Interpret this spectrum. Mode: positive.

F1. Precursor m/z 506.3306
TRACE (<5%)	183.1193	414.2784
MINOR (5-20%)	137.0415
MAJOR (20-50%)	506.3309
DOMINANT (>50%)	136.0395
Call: Assigned ions: 183.1193 C11H19S+, 136.0395 C7H6NO2+. Best ion formula, uncertain: C29H48NO4S+. Estimated probability 0.62. Retention time: 4.2 min.

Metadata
Sample origin: Dacrymyces chrysospermus
Mass spectrometer: impact HD
Run details: setting: wild collected, mushroom festival, rural; material: mushroom fruiting body tissue; extract: methanol
Project: Mount Pisgah Mushrooms 2019 Samples
